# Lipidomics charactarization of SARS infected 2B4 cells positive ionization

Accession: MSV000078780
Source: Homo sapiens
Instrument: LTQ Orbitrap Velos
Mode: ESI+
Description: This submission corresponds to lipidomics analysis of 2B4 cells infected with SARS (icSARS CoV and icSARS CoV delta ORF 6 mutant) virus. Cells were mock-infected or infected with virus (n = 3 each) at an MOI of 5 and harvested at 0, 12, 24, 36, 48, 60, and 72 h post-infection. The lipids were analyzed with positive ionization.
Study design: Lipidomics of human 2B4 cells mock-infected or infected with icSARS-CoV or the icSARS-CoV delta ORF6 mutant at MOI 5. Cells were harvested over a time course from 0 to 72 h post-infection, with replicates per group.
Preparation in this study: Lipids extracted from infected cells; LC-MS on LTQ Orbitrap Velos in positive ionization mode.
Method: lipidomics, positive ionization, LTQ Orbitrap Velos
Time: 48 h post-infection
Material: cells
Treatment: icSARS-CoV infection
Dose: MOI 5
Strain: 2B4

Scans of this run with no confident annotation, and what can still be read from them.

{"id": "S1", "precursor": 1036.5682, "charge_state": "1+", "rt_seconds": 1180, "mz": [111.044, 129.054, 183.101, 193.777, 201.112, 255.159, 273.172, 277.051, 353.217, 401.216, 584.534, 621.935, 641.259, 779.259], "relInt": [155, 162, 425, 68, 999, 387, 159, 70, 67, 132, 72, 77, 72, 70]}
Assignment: Best ion formula, uncertain: C50H86NO21+. Estimated probability 0.54.
Structure candidates for C50H82O21 [M+NH4]+, most likely first: CC1CCC2(OC1)OC1CC3C4CCC5CC(OC6OC(COC7OC(C)C(O)C(O)C7O)C(OC7OCC(O)C(O)C7O)C(O)C6OC6OC(CO)C(O)C(O)C6O)CCC5(C)C4CCC3(C)C1C2C, p=13%; other, p=87%
Peak formulas, by exact mass: 111.044 = C6H7O2+; 129.054 = C6H9O3+; 183.101 = C10H15O3+; 201.112 = C10H17O4+; 255.159 = C14H23O4+; 273.172 = C17H23NO2+•; 353.217 = C16H33O8+; 401.216 = C20H33O8+

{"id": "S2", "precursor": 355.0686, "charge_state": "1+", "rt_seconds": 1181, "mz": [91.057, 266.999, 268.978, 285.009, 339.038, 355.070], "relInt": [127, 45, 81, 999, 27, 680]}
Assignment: Likely siloxane background ion. Estimated probability 0.95.

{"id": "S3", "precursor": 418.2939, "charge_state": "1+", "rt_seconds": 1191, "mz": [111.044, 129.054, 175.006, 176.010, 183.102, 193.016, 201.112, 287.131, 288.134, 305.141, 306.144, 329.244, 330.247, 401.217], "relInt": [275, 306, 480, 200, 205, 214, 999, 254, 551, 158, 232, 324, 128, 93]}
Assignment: Best ion formula, uncertain: C25H40NO4+. A better scan would help confirm this. Estimated probability 0.84.
Peak formulas, by exact mass: 111.044 = C6H7O2+; 129.054 = C6H9O3+; 183.102 = C10H15O3+; 201.112 = C10H17O4+; 288.134 = C17H20O4+•

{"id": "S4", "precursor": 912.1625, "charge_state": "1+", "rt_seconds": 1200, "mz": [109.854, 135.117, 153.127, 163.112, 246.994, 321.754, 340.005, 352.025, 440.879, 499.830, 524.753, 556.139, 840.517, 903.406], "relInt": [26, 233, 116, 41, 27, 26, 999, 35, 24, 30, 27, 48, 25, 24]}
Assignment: [M+H]+ of C27H44N7O20P3S; a weak lead is 3-Hydroxy-3-methylglutaryl-CoA, CC(O)(CC(=O)O)CC(=O)SCCNC(=O)CCNC(=O)C(O)C(C)(C)COP(=O)(O)OP(=O)(O)OCC1OC(n2cnc3c(N)ncnc32)C(O)C1OP(=O)(O)O or something close to it. Estimated probability 0.54.
Structure candidates for C27H44N7O20P3S [M+H]+, most likely first: 3-Hydroxy-3-methylglutaryl-CoA, CC(O)(CC(=O)O)CC(=O)SCCNC(=O)CCNC(=O)C(O)C(C)(C)COP(=O)(O)OP(=O)(O)OCC1OC(n2cnc3c(N)ncnc32)C(O)C1OP(=O)(O)O, p=38%; other, p=62%
Peak formulas, by exact mass: 135.117 = C10H15+; 153.127 = C10H17O+; 163.112 = C11H15O+

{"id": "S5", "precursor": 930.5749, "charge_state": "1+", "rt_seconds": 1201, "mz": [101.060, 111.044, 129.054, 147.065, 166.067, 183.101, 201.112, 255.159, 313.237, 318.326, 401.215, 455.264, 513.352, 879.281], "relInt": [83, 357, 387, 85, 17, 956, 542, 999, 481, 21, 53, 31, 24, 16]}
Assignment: Low-mass fragments fit 129.054 C6H9O3+, 111.044 C6H7O2+, 101.060 C5H9O2+. Formula: undetermined. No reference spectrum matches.

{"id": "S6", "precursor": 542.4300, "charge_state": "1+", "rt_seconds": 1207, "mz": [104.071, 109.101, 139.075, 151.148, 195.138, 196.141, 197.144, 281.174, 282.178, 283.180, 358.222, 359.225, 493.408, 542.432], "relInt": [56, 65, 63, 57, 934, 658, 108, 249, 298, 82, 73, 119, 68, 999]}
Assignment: Low-mass fragments fit 151.148 C11H19+, 109.101 C8H13+, 104.071 C4H10NO2+. Formula: undetermined. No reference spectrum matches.

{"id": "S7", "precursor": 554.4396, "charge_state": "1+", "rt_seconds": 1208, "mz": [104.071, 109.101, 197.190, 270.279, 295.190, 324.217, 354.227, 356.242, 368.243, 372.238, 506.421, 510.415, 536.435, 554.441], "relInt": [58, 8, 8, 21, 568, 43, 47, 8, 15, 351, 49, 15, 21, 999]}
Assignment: Best ion formula, uncertain: C32H60NO6+. A better scan would help confirm this. Estimated probability 0.72.
Peak formulas, by exact mass: 104.071 = C4H10NO2+; 295.190 = C17H27O4+; 324.217 = C18H30NO4+; 354.227 = C19H32NO5+; 372.238 = C19H34NO6+; 506.421 = C31H56NO4+; 554.441 = C32H60NO6+ (precursor)

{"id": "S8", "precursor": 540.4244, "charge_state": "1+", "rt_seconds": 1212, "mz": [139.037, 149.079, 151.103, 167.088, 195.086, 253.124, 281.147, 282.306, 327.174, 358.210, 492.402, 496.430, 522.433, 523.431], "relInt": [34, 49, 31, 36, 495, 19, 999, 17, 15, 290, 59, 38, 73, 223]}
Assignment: Best ion formula, uncertain: C31H58NO6+. A better scan would help confirm this. Some main peaks are unassigned, so the spectrum may be mixed.

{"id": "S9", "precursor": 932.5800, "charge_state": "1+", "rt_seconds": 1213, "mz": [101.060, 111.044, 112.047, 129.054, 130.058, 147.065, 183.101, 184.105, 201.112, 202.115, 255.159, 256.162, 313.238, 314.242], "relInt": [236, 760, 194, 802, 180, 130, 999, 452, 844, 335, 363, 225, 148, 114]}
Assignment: Low-mass fragments fit 129.054 C6H9O3+, 111.044 C6H7O2+, 101.060 C5H9O2+. Formula: undetermined. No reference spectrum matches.

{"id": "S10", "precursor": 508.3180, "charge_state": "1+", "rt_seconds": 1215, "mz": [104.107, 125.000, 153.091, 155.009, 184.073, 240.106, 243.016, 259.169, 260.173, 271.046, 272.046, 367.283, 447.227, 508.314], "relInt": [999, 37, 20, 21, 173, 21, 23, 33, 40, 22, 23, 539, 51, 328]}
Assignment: Best ion formula, uncertain: C28H47NO5P+. Another ion of the same compound would help confirm this. Estimated probability 0.78.
Peak formulas, by exact mass: 184.073 = C5H15NO4P+; 508.314 = C28H47NO5P+ (precursor)

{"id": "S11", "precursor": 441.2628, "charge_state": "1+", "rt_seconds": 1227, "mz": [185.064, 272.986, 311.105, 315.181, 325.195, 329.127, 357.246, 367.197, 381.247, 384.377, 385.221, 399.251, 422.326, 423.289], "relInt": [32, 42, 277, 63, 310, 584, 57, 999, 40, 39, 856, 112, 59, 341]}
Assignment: The ion is C27H37O5+. A better scan would help confirm this. Some main peaks are unassigned, so the spectrum may be mixed.

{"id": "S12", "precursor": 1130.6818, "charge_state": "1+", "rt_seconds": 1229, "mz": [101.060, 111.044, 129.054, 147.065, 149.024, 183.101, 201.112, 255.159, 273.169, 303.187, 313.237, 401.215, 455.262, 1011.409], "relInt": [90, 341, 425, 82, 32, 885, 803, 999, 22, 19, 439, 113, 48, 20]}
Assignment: Low-mass fragments fit 129.054 C6H9O3+, 111.044 C6H7O2+, 101.060 C5H9O2+. Formula: undetermined. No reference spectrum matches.

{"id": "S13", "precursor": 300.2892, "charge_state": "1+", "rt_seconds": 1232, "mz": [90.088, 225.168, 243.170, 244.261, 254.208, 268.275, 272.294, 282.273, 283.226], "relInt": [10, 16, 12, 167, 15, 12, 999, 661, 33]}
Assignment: The ion is C18H38NO2+. A better scan would help confirm this. Estimated probability 0.95.
Peak formulas, by exact mass: 272.294 = C17H38NO+

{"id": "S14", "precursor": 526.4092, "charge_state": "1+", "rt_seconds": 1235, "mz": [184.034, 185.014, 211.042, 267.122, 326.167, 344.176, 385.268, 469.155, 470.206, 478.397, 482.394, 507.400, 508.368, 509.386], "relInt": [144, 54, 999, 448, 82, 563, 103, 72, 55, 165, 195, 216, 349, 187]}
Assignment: Best ion formula, uncertain: C30H56NO6+. A better scan would help confirm this.

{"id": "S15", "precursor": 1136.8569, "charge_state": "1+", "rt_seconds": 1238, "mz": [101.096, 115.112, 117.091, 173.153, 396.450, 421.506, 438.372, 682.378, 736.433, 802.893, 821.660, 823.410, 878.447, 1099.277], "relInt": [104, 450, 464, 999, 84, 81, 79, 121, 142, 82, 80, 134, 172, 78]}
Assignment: Low-mass fragments fit 173.153 C10H21O2+, 117.091 C6H13O2+, 115.112 C7H15O+, 101.096 C6H13O+. Formula: undetermined. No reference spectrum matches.
